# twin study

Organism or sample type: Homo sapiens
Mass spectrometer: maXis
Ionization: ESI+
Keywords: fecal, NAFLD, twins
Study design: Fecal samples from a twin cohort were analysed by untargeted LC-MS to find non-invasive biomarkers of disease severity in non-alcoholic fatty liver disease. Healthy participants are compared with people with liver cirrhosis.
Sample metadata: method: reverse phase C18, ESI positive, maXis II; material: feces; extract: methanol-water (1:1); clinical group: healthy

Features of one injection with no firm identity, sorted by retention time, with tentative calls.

dict(id="F1", precursor=325.1751, rt_s=157, peakList=[(83.085,2.6),(126.091,7.4,"C7H12NO+"),(136.075,56.1,"C8H10NO+"),(137.076,4.8),(164.070,100.0,"C9H10NO2+"),(165.072,6.7),(182.081,74.2,"C9H12NO3+"),(183.085,11.1)])
-> Tentative composition C16H25N2O5+. A better scan would help confirm this.

dict(id="F2", precursor=325.1754, rt_s=158, peakList=[(83.085,2.8),(126.090,11.9,"C7H12NO+"),(136.075,22.3,"C8H10NO+"),(137.079,2.2),(164.070,90.7,"C9H10NO2+"),(165.073,4.0),(182.081,100.0,"C9H12NO3+"),(183.084,15.2)])
-> Tentative composition C16H25N2O5+. A better scan would help confirm this.

dict(id="F3", precursor=420.2489, rt_s=163, peakList=[(83.086,7.7,"C6H11+"),(108.079,11.6,"C7H10N+"),(147.090,11.5),(168.099,15.2),(180.103,6.8),(193.096,10.3,"C10H13N2O2+"),(194.104,29.7,"C10H14N2O2+•"),(205.096,6.8,"C11H13N2O2+"),(249.159,17.9,"C14H21N2O2+"),(277.155,6.7),(295.168,23.6,"C20H23O2+"),(321.181,11.1,"C20H23N3O+•"),(418.234,31.6),(420.249,100.0,"C22H34N3O5+ precursor")])
-> Tentative composition C22H34N3O5+. A better scan would help confirm this.

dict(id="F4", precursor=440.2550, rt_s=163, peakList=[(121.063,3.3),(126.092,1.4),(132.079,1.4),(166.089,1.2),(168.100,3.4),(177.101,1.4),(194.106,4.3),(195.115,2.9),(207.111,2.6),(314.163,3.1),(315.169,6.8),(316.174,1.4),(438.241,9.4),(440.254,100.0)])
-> Fragments with one fitting formula: 132.079 C9H10N+.

dict(id="F5", precursor=473.1738, rt_s=164, peakList=[(99.043,5.0,"C5H7O2+"),(118.064,5.7,"C8H8N+"),(119.070,23.2,"C5H11O3+"),(134.096,82.5,"C9H12N+"),(135.102,20.8),(229.140,5.7),(357.125,100.0,"C19H21N2O3S+"),(358.128,10.2),(359.124,5.2),(455.165,59.2),(456.164,14.1),(457.170,12.8),(470.236,11.6),(471.234,6.9)])
-> Tentative composition C24H29N2O6S+.
Possible structures for C24H28N2O6S [M+H]+ (probability): CCc1ccc(CCOc2ccc(CC3SC(=O)N(COC(=O)OC(C)C)C3=O)cc2)nc1, p=0.30 | CCCOC(=O)OCN1C(=O)SC(Cc2ccc(OCCc3ccc(CC)cn3)cc2)C1=O, p=0.15 | not listed, p=0.55

dict(id="F6", precursor=202.1430, rt_s=168, peakList=[(86.095,89.0),(87.098,4.2),(118.084,4.3),(132.101,100.0,"C6H14NO2+ (C4H6O lost)"),(133.103,11.2),(156.138,22.6,"C9H18NO+ (CH2O2 lost)"),(157.143,2.8),(184.133,7.9,"C10H18NO2+ (H2O lost)"),(202.145,17.1)])
-> Ion formula C10H20NO3+; adduct and structure open. A better scan would help confirm this.

dict(id="F7", precursor=311.0811, rt_s=173, peakList=[(92.049,29.6,"C6H6N+"),(108.041,18.9),(109.055,14.9),(125.035,9.4),(135.068,9.4,"C8H9NO+•"),(136.074,11.0,"C8H10NO+"),(140.015,9.8,"C6H6NOS+"),(156.009,61.0,"C4H4N4OS+•"),(156.073,29.3),(157.045,15.6),(173.060,14.0),(218.018,12.5),(250.251,14.9),(311.080,100.0,"C12H15N4O4S+ precursor")])
-> [M+H]+ of C12H14N4O4S; best candidate, uncertain: Sulfadimethoxine, COc1cc(NS(=O)(=O)c2ccc(N)cc2)nc(OC)n1.
Possible structures for C12H14N4O4S [M+H]+ (probability): Sulfadimethoxine, COc1cc(NS(=O)(=O)c2ccc(N)cc2)nc(OC)n1, p=0.58 | Sulfadoxine, COc1ncnc(NS(=O)(=O)c2ccc(N)cc2)c1OC, p=0.11 | sulphamoprine, COc1cc(OC)nc(NS(=O)(=O)c2ccc(N)cc2)n1, p=0.05 | COc1cc(NS(=O)(=O)c2ccc(N)cc2)nc(CO)n1 (in silico), p=0.04 | not listed, p=0.22

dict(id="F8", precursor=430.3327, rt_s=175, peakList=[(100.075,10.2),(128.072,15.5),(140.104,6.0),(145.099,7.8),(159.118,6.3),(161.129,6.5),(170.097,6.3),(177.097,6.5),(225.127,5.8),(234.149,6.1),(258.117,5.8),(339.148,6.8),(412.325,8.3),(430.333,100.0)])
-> Fragments with one fitting formula: 100.075 C5H10NO+.

dict(id="F9", precursor=494.2956, rt_s=175, peakList=[(133.082,5.4),(135.105,5.5),(232.115,5.8,"C14H18NS+"),(275.145,6.5,"C17H23OS+"),(374.237,6.0),(375.191,6.0),(396.332,30.6),(397.326,11.2),(414.336,100.0,"C27H44NO2+ (SO3 lost)"),(415.338,13.4),(416.352,9.8),(491.243,8.8),(491.266,8.1),(494.293,38.2,"C27H44NO5S+ precursor")])
-> Likely formula C27H43NO5S ([M+H]+, ion C27H44NO5S+). A better scan would help confirm this.

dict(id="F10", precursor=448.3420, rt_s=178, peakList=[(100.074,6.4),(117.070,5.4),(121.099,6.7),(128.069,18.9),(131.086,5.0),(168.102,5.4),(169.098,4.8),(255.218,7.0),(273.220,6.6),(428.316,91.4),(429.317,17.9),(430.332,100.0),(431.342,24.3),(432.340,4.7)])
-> Tentative composition C27H46NO4+.

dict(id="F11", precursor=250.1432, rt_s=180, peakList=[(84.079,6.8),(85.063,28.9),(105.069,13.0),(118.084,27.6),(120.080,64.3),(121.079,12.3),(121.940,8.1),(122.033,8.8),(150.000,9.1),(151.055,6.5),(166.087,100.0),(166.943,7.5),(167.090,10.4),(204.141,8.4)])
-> Ion formula C14H20NO3+; adduct and structure open. A better scan would help confirm this.

dict(id="F12", precursor=438.2397, rt_s=185, peakList=[(130.065,39.9,"C9H8N+"),(131.069,8.2),(144.043,100.0,"C9H6NO+"),(145.049,12.8),(164.069,16.1,"C9H10NO2+"),(185.102,9.1),(199.123,9.1,"C13H15N2+"),(255.148,78.8,"C16H19N2O+"),(256.098,8.6),(256.144,8.4,"C15H18N3O+"),(293.181,12.1),(322.213,8.2,"C22H28NO+"),(436.241,11.7),(438.237,10.9,"C25H32N3O4+ precursor")])
-> Tentative composition C25H32N3O4+. A better scan would help confirm this.

dict(id="F13", precursor=436.2228, rt_s=185, peakList=[(116.048,3.7),(144.043,100.0,"C9H6NO+"),(145.046,5.7),(150.087,3.3),(168.101,2.8),(221.139,2.8),(255.147,10.8,"C16H19N2O+"),(275.174,9.4,"C16H23N2O2+"),(291.170,3.7),(293.186,11.7,"C16H25N2O3+"),(309.119,4.8),(311.143,3.5),(418.216,2.8),(436.223,16.7)])
-> Tentative composition C25H30N3O4+. A better scan would help confirm this.

dict(id="F14", precursor=436.2223, rt_s=187, peakList=[(83.085,9.2,"C6H11+"),(107.083,9.5),(130.063,57.0),(144.044,100.0,"C9H6NO+"),(145.050,11.4),(145.102,7.8),(159.115,8.3),(223.093,6.1),(281.237,6.2),(291.166,7.6),(293.188,6.6,"C21H25O+"),(311.141,9.7,"C23H19O+"),(374.227,7.5),(401.309,7.3)])
-> Likely formula C25H29N3O4 ([M+H]+, ion C25H30N3O4+).

dict(id="F15", precursor=611.3448, rt_s=191, peakList=[(108.082,11.8),(122.094,4.7),(150.090,73.0,"C9H12NO+"),(151.090,4.9),(168.102,45.1),(169.099,4.9,"C13H13+"),(233.168,5.2),(275.178,17.3,"C21H23+"),(293.186,100.0,"C19H23N3+•"),(294.186,16.0),(301.154,4.9,"C17H21N2O3+"),(593.337,7.5),(609.326,5.5),(611.339,14.0,"C33H47N4O7+ precursor")])
-> Likely formula C33H46N4O7 ([M+H]+, ion C33H47N4O7+). A better scan would help confirm this.
